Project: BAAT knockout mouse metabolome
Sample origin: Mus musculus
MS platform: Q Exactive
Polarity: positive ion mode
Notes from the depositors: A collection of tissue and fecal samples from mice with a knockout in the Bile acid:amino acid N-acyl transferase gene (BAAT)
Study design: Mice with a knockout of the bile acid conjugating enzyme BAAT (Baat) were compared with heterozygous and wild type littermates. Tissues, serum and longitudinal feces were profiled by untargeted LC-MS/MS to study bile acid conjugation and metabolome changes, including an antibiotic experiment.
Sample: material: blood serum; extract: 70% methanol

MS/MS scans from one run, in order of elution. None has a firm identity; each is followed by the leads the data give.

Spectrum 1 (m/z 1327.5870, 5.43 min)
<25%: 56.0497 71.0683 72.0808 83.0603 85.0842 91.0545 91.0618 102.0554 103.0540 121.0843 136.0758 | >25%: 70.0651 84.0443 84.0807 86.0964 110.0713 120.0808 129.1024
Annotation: By mass alone: 136.0758 C8H10NO+, 129.1024 C6H13N2O+, 120.0808 C8H10N+, 110.0713 C5H8N3+, 103.0540 C8H7+, 102.0554 C4H8NO2+, 91.0545 C7H7+, 86.0964 C5H12N+, 84.0807 C5H10N+, 84.0443 C4H6NO+, 83.0603 C4H7N2+, 72.0808 C4H10N+, 70.0651 C4H8N+, 56.0497 C3H6N+. Formula: undetermined. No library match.

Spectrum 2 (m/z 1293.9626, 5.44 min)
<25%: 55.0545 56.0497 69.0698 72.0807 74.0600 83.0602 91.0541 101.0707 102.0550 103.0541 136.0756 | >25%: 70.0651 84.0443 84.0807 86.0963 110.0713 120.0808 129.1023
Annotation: By mass alone: 136.0756 C8H10NO+, 129.1023 C6H13N2O+, 120.0808 C8H10N+, 110.0713 C5H8N3+, 103.0541 C8H7+, 102.0550 C4H8NO2+, 101.0707 C4H9N2O+, 91.0541 C7H7+, 86.0963 C5H12N+, 84.0807 C5H10N+, 84.0443 C4H6NO+, 83.0602 C4H7N2+, 74.0600 C3H8NO+, 72.0807 C4H10N+, 70.0651 C4H8N+, 69.0698 C5H9+, 56.0497 C3H6N+, 55.0545 C4H7+. Formula: undetermined. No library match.

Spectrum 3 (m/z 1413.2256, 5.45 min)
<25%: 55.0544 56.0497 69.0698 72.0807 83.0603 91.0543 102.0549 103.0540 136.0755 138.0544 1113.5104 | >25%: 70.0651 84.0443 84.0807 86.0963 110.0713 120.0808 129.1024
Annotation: By mass alone: 136.0755 C8H10NO+, 129.1024 C6H13N2O+, 120.0808 C8H10N+, 110.0713 C5H8N3+, 103.0540 C8H7+, 102.0549 C4H8NO2+, 91.0543 C7H7+, 86.0963 C5H12N+, 84.0807 C5H10N+, 84.0443 C4H6NO+, 83.0603 C4H7N2+, 72.0807 C4H10N+, 70.0651 C4H8N+, 69.0698 C5H9+, 56.0497 C3H6N+, 55.0544 C4H7+. Formula: undetermined. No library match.

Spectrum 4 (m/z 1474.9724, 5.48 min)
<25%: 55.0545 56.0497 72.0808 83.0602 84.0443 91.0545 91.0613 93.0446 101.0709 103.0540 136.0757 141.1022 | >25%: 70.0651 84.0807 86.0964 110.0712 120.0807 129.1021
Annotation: By mass alone: 141.1022 C7H13N2O+, 136.0757 C8H10NO+, 129.1021 C6H13N2O+, 120.0807 C8H10N+, 110.0712 C5H8N3+, 103.0540 C8H7+, 101.0709 C4H9N2O+, 93.0446 C5H5N2+, 91.0545 C7H7+, 86.0964 C5H12N+, 84.0807 C5H10N+, 84.0443 C4H6NO+, 83.0602 C4H7N2+, 72.0808 C4H10N+, 70.0651 C4H8N+, 56.0497 C3H6N+, 55.0545 C4H7+. Formula: undetermined. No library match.

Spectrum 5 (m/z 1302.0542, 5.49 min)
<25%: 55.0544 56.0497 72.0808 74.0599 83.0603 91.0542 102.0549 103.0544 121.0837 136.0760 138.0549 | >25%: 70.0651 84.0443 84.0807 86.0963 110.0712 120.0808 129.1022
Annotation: By mass alone: 138.0549 C7H8NO2+, 136.0760 C8H10NO+, 129.1022 C6H13N2O+, 120.0808 C8H10N+, 110.0712 C5H8N3+, 103.0544 C8H7+, 102.0549 C4H8NO2+, 91.0542 C7H7+, 86.0963 C5H12N+, 84.0807 C5H10N+, 84.0443 C4H6NO+, 83.0603 C4H7N2+, 74.0599 C3H8NO+, 72.0808 C4H10N+, 70.0651 C4H8N+, 56.0497 C3H6N+, 55.0544 C4H7+. Formula: undetermined. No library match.

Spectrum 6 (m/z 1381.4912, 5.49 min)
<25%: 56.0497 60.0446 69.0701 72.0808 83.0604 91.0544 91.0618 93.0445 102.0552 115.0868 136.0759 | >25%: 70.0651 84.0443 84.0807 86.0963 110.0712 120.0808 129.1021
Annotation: By mass alone: 136.0759 C8H10NO+, 129.1021 C6H13N2O+, 120.0808 C8H10N+, 115.0868 C5H11N2O+, 110.0712 C5H8N3+, 102.0552 C4H8NO2+, 93.0445 C5H5N2+, 91.0544 C7H7+, 86.0963 C5H12N+, 84.0807 C5H10N+, 84.0443 C4H6NO+, 83.0604 C4H7N2+, 72.0808 C4H10N+, 70.0651 C4H8N+, 69.0701 C5H9+, 60.0446 C2H6NO+, 56.0497 C3H6N+. Formula: undetermined. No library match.

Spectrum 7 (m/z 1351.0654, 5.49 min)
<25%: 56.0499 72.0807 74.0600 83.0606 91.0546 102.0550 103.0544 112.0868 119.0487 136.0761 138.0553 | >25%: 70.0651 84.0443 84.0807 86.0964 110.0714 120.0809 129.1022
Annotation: By mass alone: 138.0553 C7H8NO2+, 136.0761 C8H10NO+, 129.1022 C6H13N2O+, 120.0809 C8H10N+, 110.0714 C5H8N3+, 103.0544 C8H7+, 102.0550 C4H8NO2+, 91.0546 C7H7+, 86.0964 C5H12N+, 84.0807 C5H10N+, 84.0443 C4H6NO+, 83.0606 C4H7N2+, 74.0600 C3H8NO+, 72.0807 C4H10N+, 70.0651 C4H8N+, 56.0499 C3H6N+. Formula: undetermined. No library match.

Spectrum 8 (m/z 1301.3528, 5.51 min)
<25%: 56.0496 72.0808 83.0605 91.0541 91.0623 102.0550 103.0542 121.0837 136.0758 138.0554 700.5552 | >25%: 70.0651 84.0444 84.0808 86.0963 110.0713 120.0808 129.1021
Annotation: By mass alone: 138.0554 C7H8NO2+, 136.0758 C8H10NO+, 129.1021 C6H13N2O+, 120.0808 C8H10N+, 110.0713 C5H8N3+, 103.0542 C8H7+, 102.0550 C4H8NO2+, 91.0541 C7H7+, 86.0963 C5H12N+, 84.0808 C5H10N+, 84.0444 C4H6NO+, 83.0605 C4H7N2+, 72.0808 C4H10N+, 70.0651 C4H8N+, 56.0496 C3H6N+. Formula: undetermined. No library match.

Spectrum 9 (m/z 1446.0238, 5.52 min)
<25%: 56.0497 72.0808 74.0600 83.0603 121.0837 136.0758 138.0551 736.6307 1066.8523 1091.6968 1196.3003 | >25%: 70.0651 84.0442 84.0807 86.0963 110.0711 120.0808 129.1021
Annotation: By mass alone: 138.0551 C7H8NO2+, 136.0758 C8H10NO+, 129.1021 C6H13N2O+, 120.0808 C8H10N+, 110.0711 C5H8N3+, 86.0963 C5H12N+, 84.0807 C5H10N+, 84.0442 C4H6NO+, 83.0603 C4H7N2+, 74.0600 C3H8NO+, 72.0808 C4H10N+, 70.0651 C4H8N+, 56.0497 C3H6N+. Formula: undetermined. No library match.

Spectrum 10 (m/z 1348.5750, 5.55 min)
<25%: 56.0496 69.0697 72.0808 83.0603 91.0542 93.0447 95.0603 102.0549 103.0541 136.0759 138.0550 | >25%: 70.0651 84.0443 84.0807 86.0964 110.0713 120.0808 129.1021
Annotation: By mass alone: 138.0550 C7H8NO2+, 136.0759 C8H10NO+, 129.1021 C6H13N2O+, 120.0808 C8H10N+, 110.0713 C5H8N3+, 103.0541 C8H7+, 102.0549 C4H8NO2+, 95.0603 C5H7N2+, 93.0447 C5H5N2+, 91.0542 C7H7+, 86.0964 C5H12N+, 84.0807 C5H10N+, 84.0443 C4H6NO+, 83.0603 C4H7N2+, 72.0808 C4H10N+, 70.0651 C4H8N+, 69.0697 C5H9+, 56.0496 C3H6N+. Formula: undetermined. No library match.

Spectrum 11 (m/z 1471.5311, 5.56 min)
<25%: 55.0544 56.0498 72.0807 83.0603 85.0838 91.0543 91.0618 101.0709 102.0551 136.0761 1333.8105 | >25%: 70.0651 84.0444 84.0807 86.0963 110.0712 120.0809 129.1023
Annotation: By mass alone: 136.0761 C8H10NO+, 129.1023 C6H13N2O+, 120.0809 C8H10N+, 110.0712 C5H8N3+, 102.0551 C4H8NO2+, 101.0709 C4H9N2O+, 91.0543 C7H7+, 86.0963 C5H12N+, 84.0807 C5H10N+, 84.0444 C4H6NO+, 83.0603 C4H7N2+, 72.0807 C4H10N+, 70.0651 C4H8N+, 56.0498 C3H6N+, 55.0544 C4H7+. Formula: undetermined. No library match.

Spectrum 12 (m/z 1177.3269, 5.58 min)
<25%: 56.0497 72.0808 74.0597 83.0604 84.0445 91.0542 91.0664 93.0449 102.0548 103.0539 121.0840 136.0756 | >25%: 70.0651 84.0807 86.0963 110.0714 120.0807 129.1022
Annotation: By mass alone: 136.0756 C8H10NO+, 129.1022 C6H13N2O+, 120.0807 C8H10N+, 110.0714 C5H8N3+, 103.0539 C8H7+, 102.0548 C4H8NO2+, 91.0542 C7H7+, 86.0963 C5H12N+, 84.0807 C5H10N+, 84.0445 C4H6NO+, 83.0604 C4H7N2+, 74.0597 C3H8NO+, 72.0808 C4H10N+, 70.0651 C4H8N+, 56.0497 C3H6N+. Formula: undetermined. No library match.

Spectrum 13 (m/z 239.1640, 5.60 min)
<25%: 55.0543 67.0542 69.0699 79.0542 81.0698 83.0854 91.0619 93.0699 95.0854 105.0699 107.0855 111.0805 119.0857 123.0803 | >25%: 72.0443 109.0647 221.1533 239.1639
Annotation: Ion formula C14H23O3+; adduct and structure open. This ion alone may not settle the call.
Peaks: m/z 55.0543 C4H7+; m/z 67.0542 C5H7+; m/z 69.0699 C5H9+; m/z 79.0542 C6H7+; m/z 81.0698 C6H9+; m/z 83.0854 C6H11+; m/z 93.0699 C7H9+; m/z 95.0854 C7H11+; m/z 105.0699 C8H9+; m/z 107.0855 C8H11+; m/z 109.0647 C7H9O+; m/z 111.0805 C7H11O+; m/z 119.0857 C9H11+; m/z 123.0803 C8H11O+; m/z 221.1533 C14H21O2+; m/z 239.1639 C14H23O3+ precursor

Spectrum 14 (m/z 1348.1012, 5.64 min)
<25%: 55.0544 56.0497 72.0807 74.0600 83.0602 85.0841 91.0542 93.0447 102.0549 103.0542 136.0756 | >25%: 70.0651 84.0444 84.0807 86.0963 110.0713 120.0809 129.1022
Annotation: By mass alone: 136.0756 C8H10NO+, 129.1022 C6H13N2O+, 120.0809 C8H10N+, 110.0713 C5H8N3+, 103.0542 C8H7+, 102.0549 C4H8NO2+, 93.0447 C5H5N2+, 91.0542 C7H7+, 86.0963 C5H12N+, 84.0807 C5H10N+, 84.0444 C4H6NO+, 83.0602 C4H7N2+, 74.0600 C3H8NO+, 72.0807 C4H10N+, 70.0651 C4H8N+, 56.0497 C3H6N+, 55.0544 C4H7+. Formula: undetermined. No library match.

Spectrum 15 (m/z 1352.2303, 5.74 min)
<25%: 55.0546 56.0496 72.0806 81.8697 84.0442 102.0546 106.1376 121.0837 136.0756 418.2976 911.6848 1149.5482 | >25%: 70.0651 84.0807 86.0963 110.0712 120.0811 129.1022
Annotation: By mass alone: 136.0756 C8H10NO+, 129.1022 C6H13N2O+, 120.0811 C8H10N+, 110.0712 C5H8N3+, 102.0546 C4H8NO2+, 86.0963 C5H12N+, 84.0807 C5H10N+, 84.0442 C4H6NO+, 72.0806 C4H10N+, 70.0651 C4H8N+, 56.0496 C3H6N+, 55.0546 C4H7+. Formula: undetermined. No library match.

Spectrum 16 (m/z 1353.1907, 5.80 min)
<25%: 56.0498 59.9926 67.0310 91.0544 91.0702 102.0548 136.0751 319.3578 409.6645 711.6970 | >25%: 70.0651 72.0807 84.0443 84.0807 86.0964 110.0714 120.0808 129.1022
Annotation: By mass alone: 129.1022 C6H13N2O+, 120.0808 C8H10N+, 110.0714 C5H8N3+, 102.0548 C4H8NO2+, 91.0544 C7H7+, 86.0964 C5H12N+, 84.0807 C5H10N+, 84.0443 C4H6NO+, 72.0807 C4H10N+, 70.0651 C4H8N+, 56.0498 C3H6N+. Formula: undetermined. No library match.

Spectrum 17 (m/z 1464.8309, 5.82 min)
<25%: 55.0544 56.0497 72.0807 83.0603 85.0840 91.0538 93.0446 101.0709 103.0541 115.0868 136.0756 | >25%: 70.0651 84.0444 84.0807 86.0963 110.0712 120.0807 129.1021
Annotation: By mass alone: 136.0756 C8H10NO+, 129.1021 C6H13N2O+, 120.0807 C8H10N+, 115.0868 C5H11N2O+, 110.0712 C5H8N3+, 103.0541 C8H7+, 101.0709 C4H9N2O+, 93.0446 C5H5N2+, 91.0538 C7H7+, 86.0963 C5H12N+, 84.0807 C5H10N+, 84.0444 C4H6NO+, 83.0603 C4H7N2+, 72.0807 C4H10N+, 70.0651 C4H8N+, 56.0497 C3H6N+, 55.0544 C4H7+. Formula: undetermined. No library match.

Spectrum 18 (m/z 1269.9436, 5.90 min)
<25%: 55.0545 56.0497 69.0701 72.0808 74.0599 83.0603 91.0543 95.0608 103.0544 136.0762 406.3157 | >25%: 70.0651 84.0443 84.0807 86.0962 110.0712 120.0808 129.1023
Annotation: By mass alone: 136.0762 C8H10NO+, 129.1023 C6H13N2O+, 120.0808 C8H10N+, 110.0712 C5H8N3+, 103.0544 C8H7+, 95.0608 C5H7N2+, 91.0543 C7H7+, 86.0962 C5H12N+, 84.0807 C5H10N+, 84.0443 C4H6NO+, 83.0603 C4H7N2+, 74.0599 C3H8NO+, 72.0808 C4H10N+, 70.0651 C4H8N+, 69.0701 C5H9+, 56.0497 C3H6N+, 55.0545 C4H7+. Formula: undetermined. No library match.

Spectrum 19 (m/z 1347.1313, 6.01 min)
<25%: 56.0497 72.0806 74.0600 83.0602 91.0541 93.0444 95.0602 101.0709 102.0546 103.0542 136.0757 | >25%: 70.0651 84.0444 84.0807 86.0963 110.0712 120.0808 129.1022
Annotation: By mass alone: 136.0757 C8H10NO+, 129.1022 C6H13N2O+, 120.0808 C8H10N+, 110.0712 C5H8N3+, 103.0542 C8H7+, 102.0546 C4H8NO2+, 101.0709 C4H9N2O+, 95.0602 C5H7N2+, 93.0444 C5H5N2+, 91.0541 C7H7+, 86.0963 C5H12N+, 84.0807 C5H10N+, 84.0444 C4H6NO+, 83.0602 C4H7N2+, 74.0600 C3H8NO+, 72.0806 C4H10N+, 70.0651 C4H8N+, 56.0497 C3H6N+. Formula: undetermined. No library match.

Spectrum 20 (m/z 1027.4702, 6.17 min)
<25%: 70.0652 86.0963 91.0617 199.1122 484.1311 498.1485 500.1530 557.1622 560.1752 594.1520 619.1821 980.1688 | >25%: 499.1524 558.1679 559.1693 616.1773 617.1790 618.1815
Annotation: By mass alone: 86.0963 C5H12N+, 70.0652 C4H8N+. Formula: undetermined. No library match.

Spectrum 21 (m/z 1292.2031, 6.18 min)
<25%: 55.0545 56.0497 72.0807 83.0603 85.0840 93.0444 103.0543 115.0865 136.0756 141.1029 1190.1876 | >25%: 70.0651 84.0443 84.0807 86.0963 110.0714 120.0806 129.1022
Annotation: By mass alone: 136.0756 C8H10NO+, 129.1022 C6H13N2O+, 120.0806 C8H10N+, 115.0865 C5H11N2O+, 110.0714 C5H8N3+, 103.0543 C8H7+, 93.0444 C5H5N2+, 86.0963 C5H12N+, 84.0807 C5H10N+, 84.0443 C4H6NO+, 83.0603 C4H7N2+, 72.0807 C4H10N+, 70.0651 C4H8N+, 56.0497 C3H6N+, 55.0545 C4H7+. Formula: undetermined. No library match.

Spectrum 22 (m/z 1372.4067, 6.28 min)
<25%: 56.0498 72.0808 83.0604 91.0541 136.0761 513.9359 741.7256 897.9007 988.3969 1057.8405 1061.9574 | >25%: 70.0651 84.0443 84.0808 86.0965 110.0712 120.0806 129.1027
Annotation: By mass alone: 136.0761 C8H10NO+, 129.1027 C6H13N2O+, 120.0806 C8H10N+, 110.0712 C5H8N3+, 91.0541 C7H7+, 86.0965 C5H12N+, 84.0808 C5H10N+, 84.0443 C4H6NO+, 83.0604 C4H7N2+, 72.0808 C4H10N+, 70.0651 C4H8N+, 56.0498 C3H6N+. Formula: undetermined. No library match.

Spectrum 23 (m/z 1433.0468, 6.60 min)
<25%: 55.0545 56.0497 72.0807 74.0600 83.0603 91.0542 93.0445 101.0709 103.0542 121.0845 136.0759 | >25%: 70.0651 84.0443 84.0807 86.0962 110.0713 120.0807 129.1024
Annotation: By mass alone: 136.0759 C8H10NO+, 129.1024 C6H13N2O+, 120.0807 C8H10N+, 110.0713 C5H8N3+, 103.0542 C8H7+, 101.0709 C4H9N2O+, 93.0445 C5H5N2+, 91.0542 C7H7+, 86.0962 C5H12N+, 84.0807 C5H10N+, 84.0443 C4H6NO+, 83.0603 C4H7N2+, 74.0600 C3H8NO+, 72.0807 C4H10N+, 70.0651 C4H8N+, 56.0497 C3H6N+, 55.0545 C4H7+. Formula: undetermined. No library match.

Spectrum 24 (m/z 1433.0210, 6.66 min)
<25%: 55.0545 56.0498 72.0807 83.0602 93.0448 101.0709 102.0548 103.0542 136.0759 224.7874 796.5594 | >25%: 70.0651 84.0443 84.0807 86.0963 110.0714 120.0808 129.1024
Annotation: By mass alone: 136.0759 C8H10NO+, 129.1024 C6H13N2O+, 120.0808 C8H10N+, 110.0714 C5H8N3+, 103.0542 C8H7+, 102.0548 C4H8NO2+, 101.0709 C4H9N2O+, 93.0448 C5H5N2+, 86.0963 C5H12N+, 84.0807 C5H10N+, 84.0443 C4H6NO+, 83.0602 C4H7N2+, 72.0807 C4H10N+, 70.0651 C4H8N+, 56.0498 C3H6N+, 55.0545 C4H7+. Formula: undetermined. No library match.

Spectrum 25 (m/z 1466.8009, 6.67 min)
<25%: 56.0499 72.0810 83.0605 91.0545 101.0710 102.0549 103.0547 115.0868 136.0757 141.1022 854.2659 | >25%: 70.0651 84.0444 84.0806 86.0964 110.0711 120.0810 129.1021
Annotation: By mass alone: 141.1022 C7H13N2O+, 136.0757 C8H10NO+, 129.1021 C6H13N2O+, 120.0810 C8H10N+, 115.0868 C5H11N2O+, 110.0711 C5H8N3+, 103.0547 C8H7+, 102.0549 C4H8NO2+, 101.0710 C4H9N2O+, 91.0545 C7H7+, 86.0964 C5H12N+, 84.0806 C5H10N+, 84.0444 C4H6NO+, 83.0605 C4H7N2+, 72.0810 C4H10N+, 70.0651 C4H8N+, 56.0499 C3H6N+. Formula: undetermined. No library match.
